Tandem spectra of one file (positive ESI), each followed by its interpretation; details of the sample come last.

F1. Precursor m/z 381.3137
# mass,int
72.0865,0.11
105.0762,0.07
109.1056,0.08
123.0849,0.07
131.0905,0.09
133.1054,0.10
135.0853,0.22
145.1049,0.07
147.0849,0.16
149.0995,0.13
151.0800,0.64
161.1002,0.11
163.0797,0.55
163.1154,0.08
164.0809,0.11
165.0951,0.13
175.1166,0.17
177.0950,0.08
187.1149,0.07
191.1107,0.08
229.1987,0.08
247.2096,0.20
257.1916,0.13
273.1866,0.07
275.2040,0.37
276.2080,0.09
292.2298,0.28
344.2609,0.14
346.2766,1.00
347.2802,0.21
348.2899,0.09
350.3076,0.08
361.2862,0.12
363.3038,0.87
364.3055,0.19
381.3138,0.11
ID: Tentative composition C22H41N2O3+. This scan alone may not settle the call. Much of the strong signal is not assigned to this ion. Observed at 318 s.

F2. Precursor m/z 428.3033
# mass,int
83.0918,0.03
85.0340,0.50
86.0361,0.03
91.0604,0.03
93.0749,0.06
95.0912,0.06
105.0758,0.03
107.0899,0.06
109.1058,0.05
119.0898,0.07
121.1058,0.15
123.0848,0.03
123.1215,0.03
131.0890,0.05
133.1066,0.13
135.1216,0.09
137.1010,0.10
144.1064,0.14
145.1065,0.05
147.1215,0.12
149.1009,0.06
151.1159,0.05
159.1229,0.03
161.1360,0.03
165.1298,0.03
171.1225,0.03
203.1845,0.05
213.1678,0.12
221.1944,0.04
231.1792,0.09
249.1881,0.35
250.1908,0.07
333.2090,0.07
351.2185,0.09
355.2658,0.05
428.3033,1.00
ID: Tentative composition C23H42NO6+. This scan alone may not settle the call. Observed at 307 s.

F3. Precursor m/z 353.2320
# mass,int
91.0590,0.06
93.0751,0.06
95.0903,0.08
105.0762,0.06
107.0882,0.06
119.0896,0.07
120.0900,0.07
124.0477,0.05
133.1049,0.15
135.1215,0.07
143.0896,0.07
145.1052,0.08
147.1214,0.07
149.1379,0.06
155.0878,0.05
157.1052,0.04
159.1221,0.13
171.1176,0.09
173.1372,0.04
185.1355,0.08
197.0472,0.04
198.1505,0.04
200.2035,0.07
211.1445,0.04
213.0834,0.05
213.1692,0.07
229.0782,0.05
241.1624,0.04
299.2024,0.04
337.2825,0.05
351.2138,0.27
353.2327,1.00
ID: Tentative composition C20H33O5+. This scan alone may not settle the call. Observed at 294 s.

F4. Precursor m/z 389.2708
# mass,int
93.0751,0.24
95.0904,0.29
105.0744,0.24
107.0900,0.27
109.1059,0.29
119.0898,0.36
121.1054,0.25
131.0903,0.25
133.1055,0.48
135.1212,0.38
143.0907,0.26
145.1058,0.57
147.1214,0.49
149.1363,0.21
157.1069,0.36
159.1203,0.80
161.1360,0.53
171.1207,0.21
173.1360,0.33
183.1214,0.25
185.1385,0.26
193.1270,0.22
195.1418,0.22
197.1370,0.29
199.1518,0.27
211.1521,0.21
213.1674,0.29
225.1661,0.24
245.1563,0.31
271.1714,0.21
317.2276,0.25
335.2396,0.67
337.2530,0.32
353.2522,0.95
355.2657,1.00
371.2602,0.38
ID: Ion formula C24H37O4+; adduct and structure open. Much of the strong signal is not assigned to this ion. Observed at 305 s.

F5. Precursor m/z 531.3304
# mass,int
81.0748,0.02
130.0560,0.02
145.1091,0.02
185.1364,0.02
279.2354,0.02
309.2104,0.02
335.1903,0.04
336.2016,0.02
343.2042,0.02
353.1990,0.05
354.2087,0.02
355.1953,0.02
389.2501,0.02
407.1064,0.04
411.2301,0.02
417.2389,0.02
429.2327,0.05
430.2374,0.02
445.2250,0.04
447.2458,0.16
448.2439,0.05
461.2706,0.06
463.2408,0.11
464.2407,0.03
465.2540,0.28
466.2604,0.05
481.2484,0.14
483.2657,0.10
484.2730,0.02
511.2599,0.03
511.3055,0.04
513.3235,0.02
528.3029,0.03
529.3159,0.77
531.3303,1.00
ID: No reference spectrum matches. Formula candidates: C26H47N2O9+, score 0.27. Observed at 318 s.

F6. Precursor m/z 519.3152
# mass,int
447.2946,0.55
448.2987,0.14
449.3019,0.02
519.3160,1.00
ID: C24H48NaO10+; most likely C24H48O10 as [M+Na]+. No structure assigned. Class: Carboxylic acids and derivatives. Observed at 309 s.
Ranked candidates for C24H48O10 [M+Na]+: 0.22 CC(O)COC(C)COC(C)COC(C)COC(C)COC(C)COC(C)COCCC(=O)O | 0.04 CC(O)COC(C)COC(C)COC(C)COC(C)COC(C)COC(C)COC(C)C(=O)O (in silico) | 0.03 CCCCCCCOCCOCCOCCOCCOCCOCCOCCOCCC(=O)O | 0.03 CC(CO)OCC(C)OCC(C)OCC(C)OCC(C)OCC(C)OCC(C)OCCC(=O)O (in silico) | 0.68 other

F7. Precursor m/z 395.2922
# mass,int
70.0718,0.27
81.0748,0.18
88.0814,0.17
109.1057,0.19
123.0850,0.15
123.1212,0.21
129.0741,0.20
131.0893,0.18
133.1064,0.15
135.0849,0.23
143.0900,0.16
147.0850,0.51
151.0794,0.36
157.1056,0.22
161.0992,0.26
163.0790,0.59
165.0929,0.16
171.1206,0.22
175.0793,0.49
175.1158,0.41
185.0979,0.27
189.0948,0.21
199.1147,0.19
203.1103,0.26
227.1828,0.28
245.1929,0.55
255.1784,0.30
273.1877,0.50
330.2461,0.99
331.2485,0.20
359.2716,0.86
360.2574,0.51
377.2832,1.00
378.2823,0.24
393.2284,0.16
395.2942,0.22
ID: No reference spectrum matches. Formula: undetermined. Mass differences fit H2O to 377.2832, H2O + NH3 to 360.2574, 2 H2O to 359.2716. Observed at 295 s.

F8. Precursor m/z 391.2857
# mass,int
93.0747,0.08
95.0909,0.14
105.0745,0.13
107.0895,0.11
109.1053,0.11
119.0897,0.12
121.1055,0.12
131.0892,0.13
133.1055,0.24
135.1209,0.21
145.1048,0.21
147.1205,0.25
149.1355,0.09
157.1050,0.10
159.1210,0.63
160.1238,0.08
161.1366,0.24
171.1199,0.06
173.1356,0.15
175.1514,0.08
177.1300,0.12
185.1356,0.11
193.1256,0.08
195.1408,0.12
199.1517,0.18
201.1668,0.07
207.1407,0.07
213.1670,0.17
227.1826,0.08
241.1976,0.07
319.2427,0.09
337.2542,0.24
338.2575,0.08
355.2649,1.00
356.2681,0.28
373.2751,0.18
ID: Ion formula C24H39O4+; adduct and structure open. This scan alone may not settle the call. Much of the strong signal is not assigned to this ion. Observed at 310 s.

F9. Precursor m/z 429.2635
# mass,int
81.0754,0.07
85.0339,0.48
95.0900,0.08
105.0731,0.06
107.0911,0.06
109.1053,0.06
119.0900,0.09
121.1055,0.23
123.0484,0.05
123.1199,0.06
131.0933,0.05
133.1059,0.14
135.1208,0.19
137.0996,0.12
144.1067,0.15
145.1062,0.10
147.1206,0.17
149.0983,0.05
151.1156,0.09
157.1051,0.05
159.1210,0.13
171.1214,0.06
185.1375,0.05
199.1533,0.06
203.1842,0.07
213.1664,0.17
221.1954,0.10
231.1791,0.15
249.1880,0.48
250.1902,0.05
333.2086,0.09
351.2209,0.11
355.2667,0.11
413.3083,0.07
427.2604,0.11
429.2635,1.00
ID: Tentative composition C24H38NaO5+. Observed at 306 s.

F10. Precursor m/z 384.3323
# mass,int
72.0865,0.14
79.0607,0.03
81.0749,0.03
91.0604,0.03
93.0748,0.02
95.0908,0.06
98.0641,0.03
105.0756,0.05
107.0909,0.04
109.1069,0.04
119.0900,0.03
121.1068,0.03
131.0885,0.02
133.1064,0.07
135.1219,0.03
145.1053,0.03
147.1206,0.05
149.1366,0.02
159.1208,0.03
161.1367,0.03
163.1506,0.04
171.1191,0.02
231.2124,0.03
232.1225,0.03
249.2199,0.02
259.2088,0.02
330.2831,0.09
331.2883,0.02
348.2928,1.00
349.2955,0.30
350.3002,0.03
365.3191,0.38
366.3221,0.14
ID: Tentative composition C22H43N2O3+. The selected precursor is its M+1 isotope peak. Observed at 306 s.

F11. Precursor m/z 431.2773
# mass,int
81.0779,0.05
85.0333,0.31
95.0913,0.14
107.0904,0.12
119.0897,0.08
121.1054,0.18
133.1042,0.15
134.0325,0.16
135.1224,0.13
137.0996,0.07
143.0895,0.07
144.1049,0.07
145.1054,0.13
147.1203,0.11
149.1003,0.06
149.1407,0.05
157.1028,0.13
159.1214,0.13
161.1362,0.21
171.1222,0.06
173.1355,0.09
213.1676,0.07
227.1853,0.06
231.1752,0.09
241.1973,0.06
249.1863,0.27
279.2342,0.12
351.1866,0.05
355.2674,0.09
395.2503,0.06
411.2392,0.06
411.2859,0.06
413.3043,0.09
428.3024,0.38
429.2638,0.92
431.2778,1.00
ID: Ion formula C24H40NaO5+; adduct and structure open. This scan alone may not settle the call. Observed at 313 s.

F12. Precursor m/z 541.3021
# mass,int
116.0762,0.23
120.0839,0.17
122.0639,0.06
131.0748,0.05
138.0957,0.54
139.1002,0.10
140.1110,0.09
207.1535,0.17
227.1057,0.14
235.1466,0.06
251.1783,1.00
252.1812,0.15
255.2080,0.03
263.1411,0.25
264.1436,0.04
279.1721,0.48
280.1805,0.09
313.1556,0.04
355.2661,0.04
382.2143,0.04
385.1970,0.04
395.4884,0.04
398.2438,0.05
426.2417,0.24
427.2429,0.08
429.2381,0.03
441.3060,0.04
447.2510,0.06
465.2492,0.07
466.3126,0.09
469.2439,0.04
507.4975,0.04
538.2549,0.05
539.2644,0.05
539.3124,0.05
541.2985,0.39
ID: C29H41N4O6+; most likely C29H40N4O6 as [M+H]+. No structure assigned. Observed at 313 s.
Peak formulas, by exact mass: 227.1057 = C10H15N2O4+ | 235.1466 = C13H19N2O2+ | 251.1783 = C14H23N2O2+ | 263.1411 = C14H19N2O3+ | 279.1721 = C15H23N2O3+ | 382.2143 = C22H28N3O3+ | 426.2417 = C24H32N3O4+ | 447.2510 = C24H35N2O6+ | 465.2492 = C26H33N4O4+ | 466.3126 = C28H40N3O3+

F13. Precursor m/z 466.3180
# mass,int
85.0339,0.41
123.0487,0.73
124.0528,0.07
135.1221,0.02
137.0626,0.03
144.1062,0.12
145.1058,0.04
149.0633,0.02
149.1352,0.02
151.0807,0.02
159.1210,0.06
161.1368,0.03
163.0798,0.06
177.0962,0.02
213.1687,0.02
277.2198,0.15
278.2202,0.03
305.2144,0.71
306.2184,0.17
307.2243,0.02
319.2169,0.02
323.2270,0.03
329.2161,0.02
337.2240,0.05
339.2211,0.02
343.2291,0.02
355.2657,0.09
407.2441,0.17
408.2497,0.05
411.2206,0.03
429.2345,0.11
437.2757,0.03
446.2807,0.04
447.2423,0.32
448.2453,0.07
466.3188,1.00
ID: Ion formula C26H44NO6+; adduct and structure open. Observed at 313 s.

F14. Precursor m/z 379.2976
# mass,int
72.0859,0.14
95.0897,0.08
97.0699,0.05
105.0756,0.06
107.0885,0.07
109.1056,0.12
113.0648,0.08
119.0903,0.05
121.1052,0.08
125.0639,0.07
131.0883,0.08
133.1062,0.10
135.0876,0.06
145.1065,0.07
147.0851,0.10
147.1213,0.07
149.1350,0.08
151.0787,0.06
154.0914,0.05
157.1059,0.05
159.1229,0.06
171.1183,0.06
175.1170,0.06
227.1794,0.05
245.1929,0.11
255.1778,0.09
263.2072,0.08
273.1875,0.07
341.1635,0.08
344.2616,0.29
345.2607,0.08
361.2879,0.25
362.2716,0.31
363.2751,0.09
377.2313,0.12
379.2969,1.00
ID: Tentative composition C22H39N2O3+. Observed at 296 s.

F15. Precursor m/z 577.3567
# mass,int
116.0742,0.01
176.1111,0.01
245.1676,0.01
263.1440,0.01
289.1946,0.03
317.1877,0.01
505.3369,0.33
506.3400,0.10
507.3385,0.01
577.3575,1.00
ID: C27H54NaO11+; most likely C27H54O11 as [M+Na]+. No structure assigned. Class: Organooxygen compounds. Another ion of the same compound would help confirm this. Observed at 326 s.

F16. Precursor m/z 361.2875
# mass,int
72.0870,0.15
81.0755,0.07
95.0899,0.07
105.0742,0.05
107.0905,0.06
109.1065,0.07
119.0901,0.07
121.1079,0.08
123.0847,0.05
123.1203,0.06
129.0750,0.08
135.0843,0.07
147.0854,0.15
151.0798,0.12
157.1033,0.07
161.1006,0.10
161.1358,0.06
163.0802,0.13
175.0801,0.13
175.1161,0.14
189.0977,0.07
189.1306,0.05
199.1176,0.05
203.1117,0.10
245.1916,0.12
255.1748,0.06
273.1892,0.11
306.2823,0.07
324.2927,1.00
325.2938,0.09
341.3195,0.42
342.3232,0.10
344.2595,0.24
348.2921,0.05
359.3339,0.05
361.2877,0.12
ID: Ion formula C22H37N2O2+; adduct and structure open. This scan alone may not settle the call. Much of the strong signal is not assigned to this ion. Observed at 306 s.

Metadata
Organism: Mus musculus
Instrument: impact
Infection phase: post
Latitude and longitude as deposited: 32.84 N, 117.26 W
Treatment: uninfected control
Method: LC-MS C18 positive ESI, maXis Impact
Time: day 17 post-infection
Extract: 50% methanol
Health: healthy
Material: feces
